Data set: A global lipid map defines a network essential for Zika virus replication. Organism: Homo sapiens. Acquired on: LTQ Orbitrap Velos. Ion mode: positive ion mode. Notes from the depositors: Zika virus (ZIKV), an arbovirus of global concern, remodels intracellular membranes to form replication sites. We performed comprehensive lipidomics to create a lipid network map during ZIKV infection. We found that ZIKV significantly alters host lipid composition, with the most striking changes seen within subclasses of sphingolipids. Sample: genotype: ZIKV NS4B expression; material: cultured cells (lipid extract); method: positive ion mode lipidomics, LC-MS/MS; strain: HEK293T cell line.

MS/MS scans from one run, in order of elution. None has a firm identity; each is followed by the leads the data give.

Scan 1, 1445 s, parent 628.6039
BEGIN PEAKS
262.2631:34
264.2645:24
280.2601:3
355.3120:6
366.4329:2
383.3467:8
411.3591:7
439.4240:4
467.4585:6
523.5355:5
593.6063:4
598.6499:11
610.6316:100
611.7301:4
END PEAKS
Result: Composition C42H78NO2+; not identified further. A better scan would help confirm this. Much of the strong signal is not assigned to this ion.

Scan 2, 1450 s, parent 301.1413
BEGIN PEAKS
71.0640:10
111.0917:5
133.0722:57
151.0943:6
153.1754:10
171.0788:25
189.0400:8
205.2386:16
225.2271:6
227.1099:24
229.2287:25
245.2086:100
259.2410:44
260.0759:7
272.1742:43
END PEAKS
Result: Composition C16H22NaO4+; not identified further. This ion alone may not settle the call. Much of the strong signal is not assigned to this ion.

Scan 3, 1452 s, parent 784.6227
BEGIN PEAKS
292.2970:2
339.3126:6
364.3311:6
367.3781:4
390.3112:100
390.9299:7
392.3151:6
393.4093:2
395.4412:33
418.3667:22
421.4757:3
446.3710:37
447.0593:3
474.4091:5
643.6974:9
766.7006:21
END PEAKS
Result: Composition C45H87NO7P+; not identified further. A better scan would help confirm this.

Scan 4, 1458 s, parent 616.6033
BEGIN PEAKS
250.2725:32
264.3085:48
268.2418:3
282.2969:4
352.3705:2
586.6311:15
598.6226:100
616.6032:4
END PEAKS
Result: Composition C41H78NO2+; not identified further. A better scan would help confirm this. Much of the strong signal is not assigned to this ion.

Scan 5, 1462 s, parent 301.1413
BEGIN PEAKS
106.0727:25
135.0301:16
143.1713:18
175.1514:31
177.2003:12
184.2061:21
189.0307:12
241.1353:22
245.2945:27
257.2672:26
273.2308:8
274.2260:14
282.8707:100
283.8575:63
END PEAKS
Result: Composition C16H22NaO4+; not identified further. This ion alone may not settle the call. Much of the strong signal is not assigned to this ion.

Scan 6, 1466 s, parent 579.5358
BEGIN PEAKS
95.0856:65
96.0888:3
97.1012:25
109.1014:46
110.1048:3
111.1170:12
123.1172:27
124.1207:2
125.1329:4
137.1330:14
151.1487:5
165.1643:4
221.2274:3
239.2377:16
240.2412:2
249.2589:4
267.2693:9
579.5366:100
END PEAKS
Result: Tentative composition C37H71O4+.
Peak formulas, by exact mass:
  95.0856 C7H11+
  97.1012 C7H13+
  109.1014 C8H13+
  111.1170 C8H15+
  123.1172 C9H15+
  125.1329 C9H17+
  137.1330 C10H17+
  151.1487 C11H19+
  165.1643 C12H21+
  221.2274 C16H29+
  239.2377 C16H31O+
  249.2589 C18H33+
  267.2693 C18H35O+
  579.5366 precursor

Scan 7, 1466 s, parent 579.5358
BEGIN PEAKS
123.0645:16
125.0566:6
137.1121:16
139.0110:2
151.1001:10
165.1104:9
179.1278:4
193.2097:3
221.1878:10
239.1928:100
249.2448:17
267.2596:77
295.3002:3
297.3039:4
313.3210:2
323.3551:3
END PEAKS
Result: Composition C37H71O4+; not identified further. A better scan would help confirm this.

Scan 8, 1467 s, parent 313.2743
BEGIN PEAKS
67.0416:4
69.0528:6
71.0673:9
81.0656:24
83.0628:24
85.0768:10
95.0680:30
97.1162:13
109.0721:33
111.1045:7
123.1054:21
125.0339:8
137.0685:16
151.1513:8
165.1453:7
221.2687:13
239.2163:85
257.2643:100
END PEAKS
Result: Composition C19H37O3+; not identified further. A better scan would help confirm this. Much of the strong signal is not assigned to this ion.
